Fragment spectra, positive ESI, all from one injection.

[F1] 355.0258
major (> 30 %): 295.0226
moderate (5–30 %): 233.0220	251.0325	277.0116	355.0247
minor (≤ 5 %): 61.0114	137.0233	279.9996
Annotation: Formula candidates: C10H15N2O8S2+, score 0.57. If right, neutral C10H14N2O8S2, [M+H]+. Under C10H15N2O8S2+: fragment formulas: 295.0226 C8H11N2O8S+, 277.0116 C8H9N2O7S+, 251.0325 C7H11N2O6S+, 233.0220 C7H9N2O5S+.

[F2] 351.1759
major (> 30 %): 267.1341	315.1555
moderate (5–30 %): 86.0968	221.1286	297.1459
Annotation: Best ion formula, uncertain: C14H27N2O8+. Confidence 0.68.
Peaks:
- 86.0968 C5H12N+
- 221.1286 C12H17N2O2+
- 267.1341 C13H19N2O4+
- 315.1555 C14H23N2O6+

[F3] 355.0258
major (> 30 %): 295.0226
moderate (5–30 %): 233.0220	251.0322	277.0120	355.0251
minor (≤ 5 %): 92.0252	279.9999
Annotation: Formula candidates: C10H15N2O8S2+, score 0.20.

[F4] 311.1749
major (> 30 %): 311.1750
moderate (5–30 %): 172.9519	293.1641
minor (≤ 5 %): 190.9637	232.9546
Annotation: Ion formula C19H23N2O2+; adduct and structure open. A better scan would help confirm this.

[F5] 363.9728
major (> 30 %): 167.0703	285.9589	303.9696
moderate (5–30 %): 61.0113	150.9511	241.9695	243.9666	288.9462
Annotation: Reads as inorganic or metal-containing ion. Confidence 0.80.

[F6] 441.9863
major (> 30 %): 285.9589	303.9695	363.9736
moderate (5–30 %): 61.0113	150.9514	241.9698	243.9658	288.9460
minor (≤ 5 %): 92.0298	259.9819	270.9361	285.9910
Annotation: Reads as inorganic or metal-containing ion. Confidence 0.80.

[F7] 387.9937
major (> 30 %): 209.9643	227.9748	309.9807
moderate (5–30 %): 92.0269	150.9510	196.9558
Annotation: Reads as inorganic or metal-containing ion. Confidence 0.80.

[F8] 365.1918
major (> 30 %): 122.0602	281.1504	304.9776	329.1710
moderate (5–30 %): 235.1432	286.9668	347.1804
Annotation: Neutral losses: H2O to 347.1804, 2 H2O to 329.1710. Low-mass fragments fit 122.0602 C7H8NO+.

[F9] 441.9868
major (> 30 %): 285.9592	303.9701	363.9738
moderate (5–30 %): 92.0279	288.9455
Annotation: Reads as inorganic or metal-containing ion. Confidence 0.80.

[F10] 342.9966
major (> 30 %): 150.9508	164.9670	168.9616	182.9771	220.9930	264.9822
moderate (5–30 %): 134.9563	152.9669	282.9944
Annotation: Reads as inorganic or metal-containing ion. Confidence 0.80.

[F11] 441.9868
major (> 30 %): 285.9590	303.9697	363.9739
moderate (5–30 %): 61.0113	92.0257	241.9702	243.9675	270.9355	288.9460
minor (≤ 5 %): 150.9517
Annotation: Reads as inorganic or metal-containing ion. Confidence 0.80.

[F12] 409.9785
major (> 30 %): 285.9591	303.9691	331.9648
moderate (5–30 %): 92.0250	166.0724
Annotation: Reads as inorganic or metal-containing ion. A better scan would help confirm this. Confidence 0.78.

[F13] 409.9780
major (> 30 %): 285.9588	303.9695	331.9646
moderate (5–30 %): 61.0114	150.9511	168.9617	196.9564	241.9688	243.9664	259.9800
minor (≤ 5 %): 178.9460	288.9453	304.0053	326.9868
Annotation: Reads as inorganic or metal-containing ion. Confidence 0.80.

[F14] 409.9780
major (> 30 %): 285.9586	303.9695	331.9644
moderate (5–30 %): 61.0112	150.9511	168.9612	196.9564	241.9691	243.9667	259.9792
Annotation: Reads as inorganic or metal-containing ion. Confidence 0.80.

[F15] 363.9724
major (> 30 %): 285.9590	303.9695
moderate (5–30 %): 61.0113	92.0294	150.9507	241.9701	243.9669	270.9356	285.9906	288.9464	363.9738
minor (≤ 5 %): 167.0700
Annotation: Reads as inorganic or metal-containing ion. Confidence 0.80.

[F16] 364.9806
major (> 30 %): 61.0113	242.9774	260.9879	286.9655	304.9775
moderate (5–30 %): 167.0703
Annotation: Reads as inorganic or metal-containing ion. Confidence 0.80.

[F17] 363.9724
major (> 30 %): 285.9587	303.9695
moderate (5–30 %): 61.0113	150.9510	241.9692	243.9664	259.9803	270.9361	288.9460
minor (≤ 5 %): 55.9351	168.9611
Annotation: Reads as inorganic or metal-containing ion. Confidence 0.80.

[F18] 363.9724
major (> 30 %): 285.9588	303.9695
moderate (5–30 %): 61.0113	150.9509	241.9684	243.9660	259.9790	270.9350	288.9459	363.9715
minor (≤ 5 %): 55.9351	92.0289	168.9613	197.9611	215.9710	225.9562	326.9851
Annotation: Reads as inorganic or metal-containing ion. Confidence 0.80.

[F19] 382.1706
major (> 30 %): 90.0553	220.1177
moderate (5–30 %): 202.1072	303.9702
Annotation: Ion C15H28NO10+, likely [M+H]+ of C15H27NO10; structure open. Confidence 0.72.
Peaks:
- 90.0553 C3H8NO2+
- 202.1072 C9H16NO4+
- 220.1177 C9H18NO5+
Structure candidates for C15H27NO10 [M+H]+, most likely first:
- CC(C)(COC1OC(CO)C(O)C(O)C1O)C(O)C(=O)NCCC(=O)O (0.29)
- not listed (0.71)

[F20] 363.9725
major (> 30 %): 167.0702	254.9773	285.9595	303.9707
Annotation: Reads as inorganic or metal-containing ion. Confidence 0.80.

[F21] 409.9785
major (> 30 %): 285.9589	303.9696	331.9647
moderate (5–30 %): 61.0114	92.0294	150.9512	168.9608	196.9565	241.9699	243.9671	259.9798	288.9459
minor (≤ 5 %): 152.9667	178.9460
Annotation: Reads as inorganic or metal-containing ion. Confidence 0.80.

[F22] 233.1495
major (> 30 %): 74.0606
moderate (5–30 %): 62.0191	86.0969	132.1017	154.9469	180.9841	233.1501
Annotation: Ion C10H21N2O4+, likely [M+H]+ of C10H20N2O4; structure open. Likely class: Carboxylic acids and derivatives. Confidence 0.94.
Peaks:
- 74.0606 C3H8NO+
- 86.0969 C5H12N+
- 132.1017 C6H14NO2+
- 233.1501 C10H21N2O4+ (precursor)
Structure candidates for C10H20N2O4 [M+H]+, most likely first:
- Threonylleucine, CC(C)CC(NC(=O)C(N)C(C)O)C(=O)O (0.30)
- Thr-Ile, CCC(C)C(NC(=O)C(N)C(C)O)C(=O)O (0.10)
- not listed (0.60)

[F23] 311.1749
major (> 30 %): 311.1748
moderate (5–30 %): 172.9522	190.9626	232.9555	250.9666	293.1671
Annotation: Ion formula C19H23N2O2+; adduct and structure open. A better scan would help confirm this.

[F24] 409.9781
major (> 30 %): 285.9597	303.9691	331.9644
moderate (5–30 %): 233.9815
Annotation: Reads as inorganic or metal-containing ion. A better scan would help confirm this. Confidence 0.78.

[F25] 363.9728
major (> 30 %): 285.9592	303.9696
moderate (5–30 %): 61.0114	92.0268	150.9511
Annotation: Reads as inorganic or metal-containing ion. Confidence 0.65.
